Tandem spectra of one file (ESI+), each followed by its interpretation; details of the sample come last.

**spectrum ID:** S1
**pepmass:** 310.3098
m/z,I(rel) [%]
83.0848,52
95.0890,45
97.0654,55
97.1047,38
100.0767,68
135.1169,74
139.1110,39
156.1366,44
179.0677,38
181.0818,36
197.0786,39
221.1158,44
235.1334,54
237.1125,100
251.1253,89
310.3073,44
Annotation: Ion formula probably C20H40NO+. This scan alone may not settle the call. Much of the strong signal is not assigned to this ion. Retention time: 551 s.

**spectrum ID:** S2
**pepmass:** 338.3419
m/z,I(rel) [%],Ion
83.0866,98,
88.0772,36,
93.0701,47,C7H9+
95.0853,66,C7H11+
97.0649,58,C6H9O+
97.1017,100,C7H13+
100.0756,57,C5H10NO+
107.0869,70,
109.1002,52,C8H13+
111.0802,58,C7H11O+
111.1175,48,C8H15+
114.0914,54,C6H12NO+
121.1011,75,C9H13+
128.1072,47,C7H14NO+
135.1160,86,C10H15+
149.1326,60,C11H17+ (loss of C11H27NO)
163.1486,45,C12H19+ (loss of C10H25NO)
338.3405,67,C22H44NO+ precursor
Annotation: Likely formula C22H43NO ([M+H]+, ion C22H44NO+). Class: Fatty Acyls. Confidence 0.95. Retention time: 581 s.

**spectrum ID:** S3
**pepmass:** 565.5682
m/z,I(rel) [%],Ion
123.0414,11,
137.0560,7,
184.8885,7,
209.0791,8,
237.1102,11,
251.1244,10,
281.2952,13,C18H37N2+
282.2790,81,C18H36NO+
283.2808,30,
295.1142,7,
299.2990,13,
300.3113,8,
309.1667,7,
309.3310,17,
310.3113,100,C20H40NO+
311.3129,23,
327.3326,11,
505.3157,7,
Annotation: [M+H]+ of C36H72N2O2; probably N-[2-(hexadecanoylamino)ethyl]octadecanamide, CCCCCCCCCCCCCCCCCC(=O)NCCNC(=O)CCCCCCCCCCCCCCC or a near isomer. This scan alone may not settle the call. Confidence 0.74. Retention time: 537 s.
Candidates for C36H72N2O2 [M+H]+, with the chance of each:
  N-[2-(hexadecanoylamino)ethyl]octadecanamide, CCCCCCCCCCCCCCCCCC(=O)NCCNC(=O)CCCCCCCCCCCCCCC 74%
  not listed 26%

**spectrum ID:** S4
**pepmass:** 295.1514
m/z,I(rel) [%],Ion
123.0422,18,C5H8NaO2+ (loss of C9H16O3)
123.0813,3,
124.0450,4,
137.0580,4,C6H10NaO2+ (loss of C8H14O3)
158.1875,3,
179.0677,100,C8H12NaO3+ (loss of C6H12O2)
180.0708,6,
181.0841,7,C8H14NaO3+ (loss of C6H10O2)
195.0983,27,C9H16NaO3+ (loss of C5H8O2)
207.1033,4,
221.1147,6,C11H18NaO3+ (loss of C3H6O2)
223.0950,7,C10H16NaO4+ (loss of C4H8O)
235.0950,17,C11H16NaO4+ (loss of C3H8O)
235.1258,6,
237.1087,86,C11H18NaO4+ (loss of C3H6O)
238.1143,9,
293.1386,11,
295.1491,15,C14H24NaO5+ precursor
Annotation: Ion formula probably C14H24NaO5+. Confidence 0.80. Retention time: 635 s.
Candidates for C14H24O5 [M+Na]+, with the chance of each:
  1,2-bis[(4S)-2,2-dimethyl-1,3-dioxolan-4-yl]but-3-en-2-ol, C=CC(O)(CC1COC(C)(C)O1)C1COC(C)(C)O1 16%
  not listed 84%

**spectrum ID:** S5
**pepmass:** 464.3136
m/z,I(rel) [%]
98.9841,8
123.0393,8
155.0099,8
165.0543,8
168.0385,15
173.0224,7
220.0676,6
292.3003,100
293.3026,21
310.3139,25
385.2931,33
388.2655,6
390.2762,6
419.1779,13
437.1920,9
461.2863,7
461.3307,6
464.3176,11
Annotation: The ion is C23H47NO6P+. This scan alone may not settle the call. Retention time: 408 s.

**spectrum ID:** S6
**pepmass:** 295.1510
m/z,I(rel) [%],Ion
98.9863,3,
123.0409,6,C5H8NaO2+ (loss of C9H16O3)
165.0524,5,C7H10NaO3+ (loss of C7H14O2)
179.0670,100,C8H12NaO3+ (loss of C6H12O2)
180.0650,5,
195.0984,28,C9H16NaO3+ (loss of C5H8O2)
205.0825,4,
207.0988,5,C10H16NaO3+ (loss of C4H8O2)
221.1183,8,C13H17O3+ (loss of CH7NaO2)
223.0956,5,
235.0937,12,C11H16NaO4+ (loss of C3H8O)
235.1281,10,
237.1096,69,C11H18NaO4+ (loss of C3H6O)
238.1105,16,
249.1116,5,
293.1365,13,
295.1534,14,C14H24NaO5+ precursor
Annotation: Ion formula probably C14H24NaO5+. Confidence 0.80. Retention time: 601 s.
Candidates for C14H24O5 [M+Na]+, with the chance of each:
  1,2-bis[(4S)-2,2-dimethyl-1,3-dioxolan-4-yl]but-3-en-2-ol, C=CC(O)(CC1COC(C)(C)O1)C1COC(C)(C)O1 16%
  not listed 84%

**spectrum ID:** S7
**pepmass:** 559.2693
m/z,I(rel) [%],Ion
137.0940,10,
195.1006,6,C11H15O3+
197.0784,10,
337.1092,7,
399.1934,8,C27H27O3+ (loss of C7H12O4)
431.1841,19,C27H27O5+ (loss of C7H12O2)
455.1822,10,
457.2010,44,C29H29O5+ (loss of C5H10O2)
458.2021,15,
485.2656,8,
495.2573,8,
499.2489,13,C32H35O5+ (loss of C2H4O2)
513.2634,100,C33H37O5+ (loss of CH2O2)
514.2617,32,
523.2410,7,
541.2578,42,C34H37O6+ (loss of H2O)
542.2605,22,
556.3012,7,
Annotation: Ion formula probably C34H39O7+. Confidence 0.53. Retention time: 447 s.
Candidates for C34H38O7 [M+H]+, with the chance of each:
  CC1(C)CCCC2(C)C3=CC(=O)C(=O)C(=C4C(=O)C5C(C)(C)CCCC5(C)c5cc(O)c(O)cc54)C3=C(O)C(O)=C12 22%
  CC(=O)C1=C(O)C2(O)C(=O)C3=C(O)c4c(O)ccc(-c5ccc(C(C)C)cc5)c4CC3(C)CC2(C)C(C(C)C)C1=O 6%
  not listed 72%

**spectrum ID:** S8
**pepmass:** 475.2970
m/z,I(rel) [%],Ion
165.0519,3,
179.1096,4,
195.1021,4,
251.0476,95,C12H12O4P+
252.0516,11,
307.1086,100,C16H20O4P+ (loss of C12H24)
308.1143,13,
363.1715,65,C20H28O4P+ (loss of C8H16)
364.1749,16,
366.1819,3,
475.3007,4,C28H44O4P+ precursor
Annotation: Likely formula C28H43O4P ([M+H]+, ion C28H44O4P+). Confidence 0.89. Retention time: 484 s.
Candidates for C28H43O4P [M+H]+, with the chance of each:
  bis(2,4-ditert-butylphenyl) hydrogen phosphate, CC(C)(C)c1ccc(OP(=O)(O)Oc2ccc(C(C)(C)C)cc2C(C)(C)C)c(C(C)(C)C)c1 30%
  bis(2,6-ditert-butylphenyl) hydrogen phosphate, CC(C)(C)c1cccc(C(C)(C)C)c1OP(=O)(O)Oc1c(C(C)(C)C)cccc1C(C)(C)C 7%
  CC(C)(C)CC(C)(C)c1ccc(OP(=O)(O)Oc2ccc(C(C)(C)CC(C)(C)C)cc2)cc1 4%
  bis(3,5-ditert-butylphenyl) hydrogen phosphate, CC(C)(C)c1cc(OP(=O)(O)Oc2cc(C(C)(C)C)cc(C(C)(C)C)c2)cc(C(C)(C)C)c1 3%
  not listed 56%

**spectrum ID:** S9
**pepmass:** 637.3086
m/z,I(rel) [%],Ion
89.0613,4,
123.0417,5,
133.0872,5,
147.1140,9,
181.0827,4,
209.0797,5,C11H13O4+
239.0465,6,C11H12O4P+
283.1065,5,
337.0231,37,C11H15O8P2+
338.0331,5,
393.0850,39,C15H23O8P2+
394.0872,9,
469.1158,6,C21H27O8P2+ (loss of C12H24)
525.1781,46,C25H35O8P2+ (loss of C8H16)
526.1844,17,
581.2421,100,C29H43O8P2+ (loss of C4H8)
582.2451,32,
637.3038,34,C33H51O8P2+ precursor
Annotation: Ion formula probably C33H51O8P2+. Confidence 0.58. Retention time: 489 s.
Candidates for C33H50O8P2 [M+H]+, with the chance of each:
  CC(C)(C)c1ccc(OP2(=O)OCC3(CO2)COP(=O)(Oc2ccc(C(C)(C)C)cc2C(C)(C)C)OC3)c(C(C)(C)C)c1 47%
  not listed 53%

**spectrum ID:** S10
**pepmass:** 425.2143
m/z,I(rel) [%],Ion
121.0615,15,C6H10NaO+
123.0418,45,C5H8NaO2+
137.0593,19,C8H9O2+
179.0683,39,C8H12NaO3+
181.0837,28,C8H14NaO3+
195.0992,38,C9H16NaO3+
197.0764,15,
209.0789,19,C9H14NaO4+
221.1148,18,C11H18NaO3+
223.0941,15,C10H16NaO4+
235.1317,25,
237.1095,100,C11H18NaO4+ (loss of C9H16O4)
251.0912,15,
251.1247,20,C12H20NaO4+ (loss of C8H14O4)
295.1526,35,
351.1773,15,C17H28NaO6+ (loss of C3H6O2)
423.2310,20,
425.2114,36,C20H34NaO8+ precursor
Annotation: Likely formula C20H34O8 ([M+Na]+, ion C20H34NaO8+). Confidence 0.89. Retention time: 608 s.

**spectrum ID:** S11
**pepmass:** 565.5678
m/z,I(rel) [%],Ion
123.0415,12,
177.0875,8,
179.0706,8,
181.0835,11,
191.0658,7,
281.2985,18,
282.2778,92,C18H36NO+
283.2820,17,
295.1121,9,
295.1534,11,
299.3048,11,C18H39N2O+
309.3278,22,C20H41N2+
310.3114,100,C20H40NO+
311.3180,21,
312.3227,11,
321.1667,8,
327.3361,21,C20H43N2O+
565.5645,12,C36H73N2O2+ precursor
Annotation: [M+H]+ of C36H72N2O2; probably N-[2-(hexadecanoylamino)ethyl]octadecanamide, CCCCCCCCCCCCCCCCCC(=O)NCCNC(=O)CCCCCCCCCCCCCCC or a near isomer. Class: Fatty Acyls. This scan alone may not settle the call. Confidence 0.74. Retention time: 540 s.
Candidates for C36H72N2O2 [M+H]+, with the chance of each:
  N-[2-(hexadecanoylamino)ethyl]octadecanamide, CCCCCCCCCCCCCCCCCC(=O)NCCNC(=O)CCCCCCCCCCCCCCC 74%
  not listed 26%

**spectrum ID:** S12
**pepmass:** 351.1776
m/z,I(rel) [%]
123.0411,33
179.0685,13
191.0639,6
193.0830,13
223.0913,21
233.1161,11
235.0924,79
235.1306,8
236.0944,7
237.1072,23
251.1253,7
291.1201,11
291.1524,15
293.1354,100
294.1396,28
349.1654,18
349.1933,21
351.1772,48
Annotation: Ion formula probably C17H28NaO6+. This scan alone may not settle the call. Retention time: 647 s.

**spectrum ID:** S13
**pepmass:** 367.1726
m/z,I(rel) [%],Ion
121.0619,21,C6H10NaO+
123.0417,43,C5H8NaO2+
137.0571,23,C6H10NaO2+
179.0680,64,C8H12NaO3+ (loss of C9H16O4)
179.1031,13,
181.0802,16,
183.0626,12,C7H12NaO4+ (loss of C10H16O3)
193.0846,23,C9H14NaO3+ (loss of C8H14O4)
195.1002,24,C9H16NaO3+ (loss of C8H12O4)
209.0768,12,
223.0934,17,C10H16NaO4+ (loss of C7H12O3)
237.1099,100,C11H18NaO4+ (loss of C6H10O3)
293.1346,12,C14H22NaO5+ (loss of C3H6O2)
309.1311,15,C14H22NaO6+ (loss of C3H6O)
309.1650,19,
365.1537,11,
365.1901,17,
367.1719,19,C17H28NaO7+ precursor
Annotation: Ion formula probably C17H28NaO7+. This spectrum alone may not be enough to confirm it. Confidence 0.68. Retention time: 639 s.

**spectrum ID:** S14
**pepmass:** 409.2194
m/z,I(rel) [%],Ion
123.0424,57,C5H8NaO2+
179.0676,55,C8H12NaO3+
181.0832,18,C8H14NaO3+
193.0810,23,
195.0974,28,
209.0749,18,
221.1155,17,C11H18NaO3+ (loss of C9H16O4)
223.0929,31,C10H16NaO4+ (loss of C10H18O3)
237.1095,100,C11H18NaO4+ (loss of C9H16O3)
238.1103,19,
277.1380,24,
291.1559,23,C15H24NaO4+ (loss of C5H10O3)
295.1493,25,
349.1599,18,
351.1761,50,C17H28NaO6+ (loss of C3H6O)
352.1827,19,
407.2024,27,
409.2172,68,C20H34NaO7+ precursor
Annotation: Likely formula C20H34O7 ([M+Na]+, ion C20H34NaO7+). This scan alone may not settle the call. Confidence 0.82. Retention time: 654 s.

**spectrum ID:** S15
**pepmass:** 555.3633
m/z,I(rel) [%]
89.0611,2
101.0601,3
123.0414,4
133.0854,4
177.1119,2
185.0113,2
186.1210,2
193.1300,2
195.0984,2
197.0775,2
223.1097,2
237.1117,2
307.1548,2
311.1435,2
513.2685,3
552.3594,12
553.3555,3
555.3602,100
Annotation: Small ions: 101.0601 C5H9O2+. Retention time: 428 s.

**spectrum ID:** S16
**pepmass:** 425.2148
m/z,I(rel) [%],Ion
123.0411,38,C5H8NaO2+
137.0566,17,C6H10NaO2+
179.0680,43,C8H12NaO3+
181.0822,14,
193.0836,24,C9H14NaO3+
195.0999,41,C9H16NaO3+
207.0997,13,C10H16NaO3+
209.0795,18,C9H14NaO4+
223.0955,15,C12H15O4+
235.1297,29,C12H20NaO3+ (loss of C8H14O5)
237.1080,100,
239.0903,12,
255.1211,12,C11H20NaO5+ (loss of C9H14O3)
295.1511,28,C14H24NaO5+ (loss of C6H10O3)
365.1900,17,
423.2026,13,
423.2337,17,
425.2161,27,C20H34NaO8+ precursor
Annotation: Likely formula C20H34O8 ([M+Na]+, ion C20H34NaO8+). Confidence 0.90. Retention time: 639 s.

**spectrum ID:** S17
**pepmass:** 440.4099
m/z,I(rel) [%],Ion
80.9483,4,
89.0622,5,
102.0923,15,C5H12NO+
237.1087,7,
251.1243,4,
283.2617,71,C18H35O2+ (loss of C9H19NO)
284.2665,9,
300.2915,13,
301.3002,4,
340.3210,100,C21H42NO2+ (loss of C6H12O)
341.3240,32,
343.2241,4,
440.4081,43,C27H54NO3+ precursor
Annotation: Likely formula C27H53NO3 ([M+H]+, ion C27H54NO3+). This scan alone may not settle the call. Confidence 0.90. Retention time: 438 s.
Candidates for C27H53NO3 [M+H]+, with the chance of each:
  CCCCCCCCCCCCCCCC(=O)OCCN1C(C)(C)CC(O)CC1(C)C (in silico) 19%
  not listed 81%

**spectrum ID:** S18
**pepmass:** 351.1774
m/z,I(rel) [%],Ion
123.0434,12,C7H7O2+
179.0676,12,C8H12NaO3+ (loss of C9H16O3)
181.0838,15,C8H14NaO3+ (loss of C9H14O3)
193.0831,21,C9H14NaO3+ (loss of C8H14O3)
209.0792,14,C9H14NaO4+ (loss of C8H14O2)
221.1160,11,
223.0939,13,C10H16NaO4+ (loss of C7H12O2)
233.1149,10,C12H18NaO3+ (loss of C5H10O3)
235.0941,79,C11H16NaO4+ (loss of C6H12O2)
235.1275,9,
236.0963,14,
237.1092,18,C11H18NaO4+ (loss of C6H10O2)
291.1598,26,C17H23O4+ (loss of H5NaO2)
293.1365,100,C14H22NaO5+ (loss of C3H6O)
294.1402,20,
295.1183,10,
349.1907,21,
351.1772,49,C17H28NaO6+ precursor
Annotation: Likely formula C17H28O6 ([M+Na]+, ion C17H28NaO6+). Confidence 0.82. Retention time: 616 s.

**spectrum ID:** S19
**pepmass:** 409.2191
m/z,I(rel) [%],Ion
123.0421,36,C5H8NaO2+
177.0872,15,
179.0679,49,C8H12NaO3+
181.0830,16,C8H14NaO3+
193.0825,17,C9H14NaO3+
195.0987,23,C9H16NaO3+
221.1119,21,
223.0935,32,C10H16NaO4+ (loss of C10H18O3)
235.1302,14,C12H20NaO3+ (loss of C8H14O4)
237.1090,100,C11H18NaO4+ (loss of C9H16O3)
291.1546,19,
293.1343,16,C14H22NaO5+ (loss of C6H12O2)
295.1499,16,
349.1635,17,C17H26NaO6+ (loss of C3H8O)
351.1791,23,
407.2049,26,
407.2385,14,
409.2187,59,C20H34NaO7+ precursor
Annotation: Ion formula probably C20H34NaO7+. This spectrum alone may not be enough to confirm it. Confidence 0.60. Retention time: 622 s.

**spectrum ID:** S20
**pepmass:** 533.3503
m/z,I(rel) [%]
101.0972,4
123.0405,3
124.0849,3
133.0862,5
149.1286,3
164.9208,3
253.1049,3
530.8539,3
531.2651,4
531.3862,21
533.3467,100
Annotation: Small ions: 149.1286 C6H17N2O2+, 133.0862 C6H13O3+. Retention time: 431 s.

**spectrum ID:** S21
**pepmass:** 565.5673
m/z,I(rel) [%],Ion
123.0405,4,
137.0569,3,
181.0841,4,
193.0834,3,
195.0977,4,
249.1077,3,
265.0998,3,
281.2972,18,
282.2789,100,C18H36NO+
283.2815,23,
284.2837,3,
299.3051,28,C18H39N2O+
300.3122,5,
309.3265,19,C20H41N2+
310.3103,91,C20H40NO+
311.3154,20,
327.3360,31,C20H43N2O+
565.5684,9,C36H73N2O2+ precursor
Annotation: [M+H]+ of C36H72N2O2; probably N-[2-(hexadecanoylamino)ethyl]octadecanamide, CCCCCCCCCCCCCCCCCC(=O)NCCNC(=O)CCCCCCCCCCCCCCC or a near isomer. Confidence 0.73. Retention time: 552 s.
Candidates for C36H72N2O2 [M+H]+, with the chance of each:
  N-[2-(hexadecanoylamino)ethyl]octadecanamide, CCCCCCCCCCCCCCCCCC(=O)NCCNC(=O)CCCCCCCCCCCCCCC 73%
  not listed 27%

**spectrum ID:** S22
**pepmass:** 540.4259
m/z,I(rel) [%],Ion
102.0906,9,C5H12NO+
123.1164,15,C9H15+
124.1199,4,
181.0849,2,
197.0789,2,
237.1106,2,
283.2631,38,C18H35O2+
284.2664,9,
295.1540,2,
300.2879,4,
340.3204,100,C21H42NO2+
341.3258,25,
342.3286,2,
366.3406,4,
538.6755,3,
540.4236,26,C31H58NO6+ precursor
Annotation: Likely formula C31H57NO6 ([M+H]+, ion C31H58NO6+). Confidence 0.81. Retention time: 445 s.
Candidates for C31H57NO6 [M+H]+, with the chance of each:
  CCCCCCCCCCCCCCCC(=O)OCCN1C(C)(C)CC(OC(=O)CCC(=O)O)CC1(C)C (in silico) 23%
  not listed 77%

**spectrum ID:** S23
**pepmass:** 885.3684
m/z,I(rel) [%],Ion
91.0546,6,C7H7+
119.0860,50,C9H11+
120.0897,7,
377.0565,5,
455.1032,5,
495.1355,9,
571.1601,6,C36H29O3P2+
649.2087,13,
650.2140,6,
689.2432,22,
690.2458,10,
767.2922,39,
768.2931,18,
769.3002,7,C51H47O3P2+ (loss of C2H12O5)
807.3220,31,C47H53O8P2+ (loss of C6H6)
808.3284,18,C47H54O8P2+•
809.3284,5,
885.3699,100,C53H59O8P2+ precursor
Annotation: [M+H]+ of C53H58O8P2; best candidate, uncertain: CC(C)(c1ccccc1)c1ccc(OP2(=O)OCC3(CO2)COP(=O)(Oc2ccc(C(C)(C)c4ccccc4)cc2C(C)(C)c2ccccc2)OC3)c(C(C)(C)c2ccccc2)c1. Confidence 0.55. Retention time: 541 s.
Candidates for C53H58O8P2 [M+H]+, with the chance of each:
  CC(C)(c1ccccc1)c1ccc(OP2(=O)OCC3(CO2)COP(=O)(Oc2ccc(C(C)(C)c4ccccc4)cc2C(C)(C)c2ccccc2)OC3)c(C(C)(C)c2ccccc2)c1 55%
  not listed 45%

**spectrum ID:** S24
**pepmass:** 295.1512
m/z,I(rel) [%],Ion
90.9775,24,
123.0430,14,
137.0582,6,C6H10NaO2+ (loss of C8H14O3)
158.9631,5,
179.0674,92,C8H12NaO3+ (loss of C6H12O2)
180.0716,13,
181.0829,9,C8H14NaO3+ (loss of C6H10O2)
195.0988,20,C9H16NaO3+ (loss of C5H8O2)
209.0773,4,C9H14NaO4+ (loss of C5H10O)
235.0937,23,C11H16NaO4+ (loss of C3H8O)
235.1274,11,
236.0975,4,
237.1089,100,C11H18NaO4+ (loss of C3H6O)
238.1110,12,
239.1235,3,
293.1335,10,
293.1720,8,
295.1516,19,C14H24NaO5+ precursor
Annotation: Ion formula probably C14H24NaO5+. Confidence 0.80. Retention time: 665 s.
Candidates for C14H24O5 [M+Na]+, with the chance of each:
  1,2-bis[(4S)-2,2-dimethyl-1,3-dioxolan-4-yl]but-3-en-2-ol, C=CC(O)(CC1COC(C)(C)O1)C1COC(C)(C)O1 16%
  not listed 84%

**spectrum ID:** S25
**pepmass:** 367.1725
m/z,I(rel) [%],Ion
121.0623,27,C6H10NaO+
123.0415,39,C5H8NaO2+
137.0573,27,C6H10NaO2+
165.0524,17,C7H10NaO3+
179.0668,51,
181.0841,18,C8H14NaO3+ (loss of C9H14O4)
183.0624,19,C7H12NaO4+ (loss of C10H16O3)
193.0810,28,
195.0976,21,
223.0918,19,
235.1334,17,C14H19O3+ (loss of C3H9NaO4)
237.1096,100,C11H18NaO4+ (loss of C6H10O3)
277.1401,21,C14H22NaO4+ (loss of C3H6O3)
295.1487,17,
309.1645,22,
365.1563,19,
365.1936,18,
367.1717,21,C17H28NaO7+ precursor
Annotation: Likely formula C17H28O7 ([M+Na]+, ion C17H28NaO7+). This scan alone may not settle the call. Confidence 0.79. Retention time: 670 s.

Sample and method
Sample origin: Diceros bicornis
Instrument: maXis
Preparation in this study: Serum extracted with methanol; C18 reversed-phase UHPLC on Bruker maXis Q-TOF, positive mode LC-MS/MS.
Treatment: digested
Extract: methanol
Material: serum
Data set: SD Zoo - Rhino serum - 2020
Repository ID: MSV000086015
